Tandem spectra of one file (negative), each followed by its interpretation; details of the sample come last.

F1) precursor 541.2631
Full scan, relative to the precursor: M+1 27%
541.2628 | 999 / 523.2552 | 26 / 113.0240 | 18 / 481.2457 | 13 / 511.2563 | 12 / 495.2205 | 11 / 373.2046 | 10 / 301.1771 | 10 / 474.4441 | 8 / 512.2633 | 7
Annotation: Tentative composition C27H41O11-. A better scan would help confirm this. Retention 6.1 min. Collision energy 15.
Peaks: 113.0240 = C5H5O3-; 373.2046 = C22H29O5- (C5H12O6 lost); 481.2457 = C25H37O9- (C2H4O2 lost); 495.2205 = C25H35O10- (C2H6O lost); 511.2563 = C26H39O10- (CH2O lost); 523.2552 = C27H39O10- (H2O lost); 541.2628 = C27H41O11- (precursor)

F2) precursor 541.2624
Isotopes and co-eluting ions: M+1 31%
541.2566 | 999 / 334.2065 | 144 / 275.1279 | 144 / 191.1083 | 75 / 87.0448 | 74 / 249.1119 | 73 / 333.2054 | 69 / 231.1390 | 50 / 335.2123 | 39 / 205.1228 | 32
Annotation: Unassigned. Retention 6.4 min. Collision energy 15.

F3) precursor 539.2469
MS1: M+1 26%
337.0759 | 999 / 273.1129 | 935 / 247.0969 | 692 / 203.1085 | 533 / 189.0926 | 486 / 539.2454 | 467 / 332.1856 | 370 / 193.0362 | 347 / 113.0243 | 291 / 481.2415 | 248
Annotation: Unassigned. Retention 6.4 min. Collision energy 15.

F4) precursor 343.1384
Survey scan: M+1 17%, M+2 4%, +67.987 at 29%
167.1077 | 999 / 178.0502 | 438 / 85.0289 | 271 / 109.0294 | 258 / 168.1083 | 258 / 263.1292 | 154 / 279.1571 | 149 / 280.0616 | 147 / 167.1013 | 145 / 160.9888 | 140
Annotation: Composition C16H23O8-; not identified further. A better scan would help confirm this. Retention 6.6 min. Collision energy 15.

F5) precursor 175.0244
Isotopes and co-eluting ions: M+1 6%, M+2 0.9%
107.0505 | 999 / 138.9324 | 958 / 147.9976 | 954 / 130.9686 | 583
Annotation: Tentative composition C6H7O6-. Much of the strong signal is not assigned to this ion. Retention 7.0 min. Collision energy 15.

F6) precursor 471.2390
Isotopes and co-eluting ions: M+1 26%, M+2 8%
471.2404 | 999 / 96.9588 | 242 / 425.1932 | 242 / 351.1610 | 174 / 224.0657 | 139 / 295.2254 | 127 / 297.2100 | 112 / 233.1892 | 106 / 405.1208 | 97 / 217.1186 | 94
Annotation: Composition C24H39O7S-; not identified further. A better scan would help confirm this. Retention 7.3 min. Collision energy 15.

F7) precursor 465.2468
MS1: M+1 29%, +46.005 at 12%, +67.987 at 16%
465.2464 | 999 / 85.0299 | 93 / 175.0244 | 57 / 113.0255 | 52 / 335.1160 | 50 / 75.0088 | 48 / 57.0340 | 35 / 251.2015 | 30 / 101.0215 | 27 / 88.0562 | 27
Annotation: [M-H]- of C25H38O8; a weak lead is Androsterone glucuronide, CC12CCC3C(CCC4CC(OC5OC(C(=O)O)C(O)C(O)C5O)CCC43C)C1CCC2=O or something close to it. Retention 7.4 min. Collision energy 15.

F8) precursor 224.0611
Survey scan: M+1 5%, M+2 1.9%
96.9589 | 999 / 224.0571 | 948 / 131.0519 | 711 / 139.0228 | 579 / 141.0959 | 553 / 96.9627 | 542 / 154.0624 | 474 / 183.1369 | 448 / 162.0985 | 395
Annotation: Likely multiply charged ion. This ion alone may not settle the call. Retention 7.4 min. Collision energy 15.

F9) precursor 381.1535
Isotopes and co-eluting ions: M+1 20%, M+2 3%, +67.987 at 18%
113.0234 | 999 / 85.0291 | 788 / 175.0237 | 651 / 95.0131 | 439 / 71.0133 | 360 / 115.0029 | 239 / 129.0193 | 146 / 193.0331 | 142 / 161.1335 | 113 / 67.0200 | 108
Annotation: Tentative composition C19H25O8-. Retention 7.4 min. Collision energy 15.
Peaks: 67.0200 = C4H3O-; 71.0133 = C3H3O2-; 85.0291 = C4H5O2-; 95.0131 = C5H3O2-; 113.0234 = C5H5O3-; 115.0029 = C4H3O4-; 129.0193 = C5H5O4-; 161.1335 = C12H17-; 175.0237 = C6H7O6-
Chance of each structure for C19H26O8 [M-H]-: 19% CC(C)Cc1ccc(C(C)C(=O)OC2OC(C(=O)O)C(O)C(O)C2O)cc1; 81% other

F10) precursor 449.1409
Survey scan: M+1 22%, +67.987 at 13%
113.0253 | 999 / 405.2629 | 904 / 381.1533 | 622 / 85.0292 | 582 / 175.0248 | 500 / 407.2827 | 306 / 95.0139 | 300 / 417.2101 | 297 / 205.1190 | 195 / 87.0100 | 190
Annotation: Tentative composition C20H26NaO10-. This ion alone may not settle the call. Retention 7.4 min. Collision energy 15.
Peaks: 85.0292 = C4H5O2-; 87.0100 = C3H3O3-; 95.0139 = C5H3O2-; 113.0253 = C5H5O3-; 175.0248 = C6H7O6-

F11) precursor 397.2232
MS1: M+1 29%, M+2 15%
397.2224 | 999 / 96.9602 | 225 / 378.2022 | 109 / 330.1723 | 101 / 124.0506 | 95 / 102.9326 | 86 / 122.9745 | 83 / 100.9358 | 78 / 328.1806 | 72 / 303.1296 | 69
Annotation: Tentative composition C21H33O7-. A better scan would help confirm this. Retention 7.7 min. Collision energy 15.

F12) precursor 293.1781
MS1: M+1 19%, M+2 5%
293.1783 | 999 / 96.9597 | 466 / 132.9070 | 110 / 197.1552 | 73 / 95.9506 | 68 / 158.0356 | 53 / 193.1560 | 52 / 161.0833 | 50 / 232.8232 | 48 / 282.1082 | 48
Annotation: Tentative composition C14H29O4S-. Class: Organic sulfuric acids and derivatives. Retention 7.9 min. Collision energy 15.
Peaks: 96.9597 = HO4S- (C14H28 lost); 161.0833 = C7H13O4- (C7H16S lost); 197.1552 = C12H21O2- (C2H8O2S lost); 293.1783 = C14H29O4S- (precursor)
Chance of each structure for C14H30O4S [M-H]-: 29% Myristyl sulfate, CCCCCCCCCCCCCCOS(=O)(=O)O; 5% sodium-tetradecyl-sulfate, CCCCC(CC)CCC(CC(C)C)OS(=O)(=O)O; 66% other

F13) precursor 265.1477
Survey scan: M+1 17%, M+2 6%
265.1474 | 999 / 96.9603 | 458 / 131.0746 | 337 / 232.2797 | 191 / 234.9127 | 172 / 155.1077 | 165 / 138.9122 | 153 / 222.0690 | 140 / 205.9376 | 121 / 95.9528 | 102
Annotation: [M-H]- of C12H26O4S; a weak lead is Dodecyl sulfate, CCCCCCCCCCCCOS(=O)(=O)O or something close to it. Retention 8.0 min. Collision energy 15.

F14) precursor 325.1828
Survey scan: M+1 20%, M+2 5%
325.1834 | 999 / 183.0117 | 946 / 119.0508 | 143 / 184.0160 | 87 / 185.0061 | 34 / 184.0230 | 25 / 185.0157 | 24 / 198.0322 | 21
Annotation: [M-H]- of C18H30O3S; a weak lead is 4-dodecan-6-ylbenzenesulfonic acid, CCCCCCC(CCCCC)c1ccc(S(=O)(=O)O)cc1 or something close to it. Class: Benzene and substituted derivatives. A better scan would help confirm this. Retention 8.2 min. Collision energy 15.
Peaks: 119.0508 = C8H7O-; 183.0117 = C8H7O3S- (C10H22 lost); 325.1834 = C18H29O3S- (precursor)
Chance of each structure for C18H30O3S [M-H]-: 30% 4-dodecan-3-ylbenzenesulfonic acid, CCCCCCCCCC(CC)c1ccc(S(=O)(=O)O)cc1; 8% 4-dodecan-2-ylbenzenesulfonic acid, CCCCCCCCCCC(C)c1ccc(S(=O)(=O)O)cc1; 3% 4-dodecan-6-ylbenzenesulfonic acid, CCCCCCC(CCCCC)c1ccc(S(=O)(=O)O)cc1; 3% 4-(4,6,8-trimethylnonan-3-yl)benzenesulfonic acid, CCC(c1ccc(S(=O)(=O)O)cc1)C(C)CC(C)CC(C)C; 56% other

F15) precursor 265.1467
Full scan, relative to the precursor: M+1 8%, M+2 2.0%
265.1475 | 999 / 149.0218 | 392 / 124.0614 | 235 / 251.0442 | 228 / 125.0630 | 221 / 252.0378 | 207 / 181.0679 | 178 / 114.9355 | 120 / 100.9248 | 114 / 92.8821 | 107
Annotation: Composition C12H25O4S-; not identified further. A better scan would help confirm this. Much of the strong signal is not assigned to this ion. Retention 8.2 min. Collision energy 15.

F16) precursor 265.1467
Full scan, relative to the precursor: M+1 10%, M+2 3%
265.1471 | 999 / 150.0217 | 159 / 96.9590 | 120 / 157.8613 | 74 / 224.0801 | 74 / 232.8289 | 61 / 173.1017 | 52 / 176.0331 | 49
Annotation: Tentative composition C12H25O4S-. A better scan would help confirm this. Retention 8.3 min. Collision energy 15.

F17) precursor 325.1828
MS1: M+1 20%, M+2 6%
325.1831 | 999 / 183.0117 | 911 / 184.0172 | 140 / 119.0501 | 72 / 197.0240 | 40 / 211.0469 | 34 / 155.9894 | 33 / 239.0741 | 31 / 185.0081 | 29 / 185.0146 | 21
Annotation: Ion C18H29O3S-, likely [M-H]- of C18H30O3S; structure open. Class: Benzene and substituted derivatives. A better scan would help confirm this. Retention 8.6 min. Collision energy 15.
Peaks: 119.0501 = C8H7O-; 183.0117 = C8H7O3S- (C10H22 lost); 325.1831 = C18H29O3S- (precursor)
Chance of each structure for C18H30O3S [M-H]-: 16% 4-dodecan-2-ylbenzenesulfonic acid, CCCCCCCCCCC(C)c1ccc(S(=O)(=O)O)cc1; 11% 4-dodecan-3-ylbenzenesulfonic acid, CCCCCCCCCC(CC)c1ccc(S(=O)(=O)O)cc1; 5% 4-dodecan-4-ylbenzenesulfonic acid, CCCCCCCCC(CCC)c1ccc(S(=O)(=O)O)cc1; 3% 4-dodecan-5-ylbenzenesulfonic acid, CCCCCCCC(CCCC)c1ccc(S(=O)(=O)O)cc1; 65% other

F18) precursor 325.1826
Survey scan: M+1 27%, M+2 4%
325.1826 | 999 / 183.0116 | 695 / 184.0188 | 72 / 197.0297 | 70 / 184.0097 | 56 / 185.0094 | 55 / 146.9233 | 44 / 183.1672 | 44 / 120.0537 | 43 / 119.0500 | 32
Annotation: Ion C18H29O3S-, likely [M-H]- of C18H30O3S; structure open. Class: Benzene and substituted derivatives. A better scan would help confirm this. Retention 8.7 min. Collision energy 15.
Peaks: 119.0500 = C8H7O-; 183.0116 = C8H7O3S- (C10H22 lost); 197.0297 = C9H9O3S- (C9H20 lost); 325.1826 = C18H29O3S- (precursor)
Chance of each structure for C18H30O3S [M-H]-: 21% Dodecylbenzenesulfonic acid, CCCCCCCCCCCCc1ccc(S(=O)(=O)O)cc1; 6% 4-dodecan-3-ylbenzenesulfonic acid, CCCCCCCCCC(CC)c1ccc(S(=O)(=O)O)cc1; 73% other

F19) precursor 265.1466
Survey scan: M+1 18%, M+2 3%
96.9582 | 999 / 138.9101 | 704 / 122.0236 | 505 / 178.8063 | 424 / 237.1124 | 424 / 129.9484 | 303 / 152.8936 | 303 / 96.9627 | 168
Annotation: Tentative composition C12H25O4S-. A better scan would help confirm this. Much of the strong signal is not assigned to this ion. Retention 8.7 min. Collision energy 15.

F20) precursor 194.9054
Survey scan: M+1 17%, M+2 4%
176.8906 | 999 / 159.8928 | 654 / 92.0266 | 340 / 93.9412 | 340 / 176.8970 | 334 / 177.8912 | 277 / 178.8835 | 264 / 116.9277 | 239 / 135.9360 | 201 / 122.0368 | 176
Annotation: Likely inorganic or metal-containing ion. A better scan would help confirm this. Retention 8.7 min. Collision energy 15.

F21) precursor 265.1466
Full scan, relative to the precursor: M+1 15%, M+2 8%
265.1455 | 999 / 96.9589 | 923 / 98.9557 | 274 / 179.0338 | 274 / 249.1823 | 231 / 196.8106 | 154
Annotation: Tentative formulas, best first: C12H25O4S- 0.12. Retention 8.8 min. Collision energy 15.

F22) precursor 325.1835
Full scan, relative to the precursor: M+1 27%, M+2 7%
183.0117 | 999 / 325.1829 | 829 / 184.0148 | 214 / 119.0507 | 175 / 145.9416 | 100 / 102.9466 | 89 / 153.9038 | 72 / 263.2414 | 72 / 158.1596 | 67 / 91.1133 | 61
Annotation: Ion C18H29O3S-, likely [M-H]- of C18H30O3S; structure open. Class: Benzene and substituted derivatives. A better scan would help confirm this. Retention 8.9 min. Collision energy 15.
Peaks: 119.0507 = C8H7O-; 183.0117 = C8H7O3S- (C10H22 lost); 325.1829 = C18H29O3S- (precursor)
Chance of each structure for C18H30O3S [M-H]-: 9% Dodecylbenzenesulfonic acid, CCCCCCCCCCCCc1ccc(S(=O)(=O)O)cc1; 4% 4-dodecan-3-ylbenzenesulfonic acid, CCCCCCCCCC(CC)c1ccc(S(=O)(=O)O)cc1; 87% other

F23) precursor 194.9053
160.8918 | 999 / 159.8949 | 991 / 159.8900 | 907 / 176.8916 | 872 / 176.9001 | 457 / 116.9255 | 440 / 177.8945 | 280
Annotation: Likely inorganic or metal-containing ion. Retention 8.9 min. Collision energy 15.

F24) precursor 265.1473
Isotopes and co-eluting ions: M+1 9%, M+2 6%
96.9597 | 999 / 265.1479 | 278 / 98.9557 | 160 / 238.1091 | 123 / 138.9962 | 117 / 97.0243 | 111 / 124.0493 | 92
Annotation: Ion C12H25O4S-, likely [M-H]- of C12H26O4S; structure open. Class: Organic sulfuric acids and derivatives. Retention 9.0 min. Collision energy 15.
Peaks: 96.9597 = HO4S- (C12H24 lost); 265.1479 = C12H25O4S- (precursor)
Chance of each structure for C12H26O4S [M-H]-: 30% Dodecyl sulfate, CCCCCCCCCCCCOS(=O)(=O)O; 70% other

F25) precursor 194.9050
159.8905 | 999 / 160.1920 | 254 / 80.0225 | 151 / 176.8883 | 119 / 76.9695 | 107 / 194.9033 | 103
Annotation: Likely inorganic or metal-containing ion. A better scan would help confirm this. The spectrum may be mixed. Retention 9.1 min. Collision energy 15.

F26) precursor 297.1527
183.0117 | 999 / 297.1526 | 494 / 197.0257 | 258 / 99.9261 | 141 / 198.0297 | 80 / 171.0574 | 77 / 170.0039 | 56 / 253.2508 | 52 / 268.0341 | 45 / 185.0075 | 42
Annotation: [M-H]- of C16H26O3S; a weak lead is C10-LAS, CCCCCCC(CCC)c1ccc(S(=O)(=O)O)cc1 or something close to it. The spectrum may be mixed. Retention 9.3 min. Collision energy 15.
Peaks: 183.0117 = C8H7O3S- (C8H18 lost); 297.1526 = C16H25O3S- (precursor)
Chance of each structure for C16H26O3S [M-H]-: 12% C10-LAS, CCCCCCC(CCC)c1ccc(S(=O)(=O)O)cc1; 4% 4-decylbenzenesulfonic acid, CCCCCCCCCCc1ccc(S(=O)(=O)O)cc1; 4% 4-decan-5-ylbenzenesulfonic acid, CCCCCC(CCCC)c1ccc(S(=O)(=O)O)cc1; 80% other

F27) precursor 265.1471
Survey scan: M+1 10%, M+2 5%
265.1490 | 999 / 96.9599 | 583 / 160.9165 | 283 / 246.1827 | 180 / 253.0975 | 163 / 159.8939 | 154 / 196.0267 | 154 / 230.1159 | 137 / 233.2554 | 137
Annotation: Tentative composition C12H25O4S-. Retention 9.3 min. Collision energy 15.

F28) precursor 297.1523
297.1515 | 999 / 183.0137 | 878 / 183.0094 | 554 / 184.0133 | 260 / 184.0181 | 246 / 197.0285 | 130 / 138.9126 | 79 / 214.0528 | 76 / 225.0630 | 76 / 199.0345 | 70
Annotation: Composition C16H25O3S-; not identified further. A better scan would help confirm this. The spectrum may be mixed. Retention 9.4 min. Collision energy 15.

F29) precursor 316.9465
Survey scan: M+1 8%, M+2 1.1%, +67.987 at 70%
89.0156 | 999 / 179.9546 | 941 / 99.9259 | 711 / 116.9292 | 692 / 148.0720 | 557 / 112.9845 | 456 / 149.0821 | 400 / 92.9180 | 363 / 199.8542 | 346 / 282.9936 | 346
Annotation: Likely inorganic or metal-containing ion. A better scan would help confirm this. Retention 9.5 min. Collision energy 15.

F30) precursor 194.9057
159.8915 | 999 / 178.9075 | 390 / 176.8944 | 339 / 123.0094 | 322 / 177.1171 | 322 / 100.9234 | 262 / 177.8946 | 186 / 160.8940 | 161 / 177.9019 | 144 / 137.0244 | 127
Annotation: Likely inorganic or metal-containing ion. A better scan would help confirm this. The spectrum may be mixed. Retention 9.5 min. Collision energy 15.

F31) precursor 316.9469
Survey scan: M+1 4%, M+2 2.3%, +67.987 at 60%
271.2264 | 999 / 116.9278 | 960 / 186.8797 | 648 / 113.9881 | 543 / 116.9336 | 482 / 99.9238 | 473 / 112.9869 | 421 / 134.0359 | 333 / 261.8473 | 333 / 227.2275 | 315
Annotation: Likely inorganic or metal-containing ion. A better scan would help confirm this. Retention 9.6 min. Collision energy 15.

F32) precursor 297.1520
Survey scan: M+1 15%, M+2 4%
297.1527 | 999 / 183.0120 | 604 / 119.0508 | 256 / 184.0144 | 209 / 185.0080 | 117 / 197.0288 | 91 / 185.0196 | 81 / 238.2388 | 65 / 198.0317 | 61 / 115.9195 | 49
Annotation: Ion C16H25O3S-, likely [M-H]- of C16H26O3S; structure open. Class: Benzene and substituted derivatives. A better scan would help confirm this. Retention 10.1 min. Collision energy 15.
Peaks: 119.0508 = C8H7O- (C8H18O2S lost); 183.0120 = C8H7O3S- (C8H18 lost); 197.0288 = C9H9O3S- (C7H16 lost); 297.1527 = C16H25O3S- (precursor)
Chance of each structure for C16H26O3S [M-H]-: 12% 4-decan-5-ylbenzenesulfonic acid, CCCCCC(CCCC)c1ccc(S(=O)(=O)O)cc1; 4% 4-decan-3-ylbenzenesulfonic acid, CCCCCCCC(CC)c1ccc(S(=O)(=O)O)cc1; 3% C10-LAS, CCCCCCC(CCC)c1ccc(S(=O)(=O)O)cc1; 81% other

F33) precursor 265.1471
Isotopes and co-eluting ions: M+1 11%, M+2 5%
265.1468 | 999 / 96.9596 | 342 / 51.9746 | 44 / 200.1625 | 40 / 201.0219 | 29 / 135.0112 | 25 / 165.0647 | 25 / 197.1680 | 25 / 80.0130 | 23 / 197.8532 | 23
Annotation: Ion C12H25O4S-, likely [M-H]- of C12H26O4S; structure open. Class: Organic sulfuric acids and derivatives. Retention 10.2 min. Collision energy 15.
Peaks: 96.9596 = HO4S- (C12H24 lost); 135.0112 = C4H7O3S- (C8H18O lost); 265.1468 = C12H25O4S- (precursor)
Chance of each structure for C12H26O4S [M-H]-: 19% Dodecyl sulfate, CCCCCCCCCCCCOS(=O)(=O)O; 5% dodecan-5-yl hydrogen sulfate, CCCCCCCC(CCCC)OS(=O)(=O)O; 5% dodecan-4-yl hydrogen sulfate, CCCCCCCCC(CCC)OS(=O)(=O)O; 71% other

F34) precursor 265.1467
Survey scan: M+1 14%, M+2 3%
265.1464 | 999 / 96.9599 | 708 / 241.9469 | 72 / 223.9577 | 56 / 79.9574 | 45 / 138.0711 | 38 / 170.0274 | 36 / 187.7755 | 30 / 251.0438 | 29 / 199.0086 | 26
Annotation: Tentative composition C12H25O4S-. Class: Organic sulfuric acids and derivatives. Retention 10.4 min. Collision energy 15.
Peaks: 96.9599 = HO4S- (C12H24 lost); 265.1464 = C12H25O4S- (precursor)
Chance of each structure for C12H26O4S [M-H]-: 14% Dodecyl sulfate, CCCCCCCCCCCCOS(=O)(=O)O; 5% dodecan-5-yl hydrogen sulfate, CCCCCCCC(CCCC)OS(=O)(=O)O; 5% dodecan-4-yl hydrogen sulfate, CCCCCCCCC(CCC)OS(=O)(=O)O; 76% other

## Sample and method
Acquired on: Waters SYNAPT G2-S
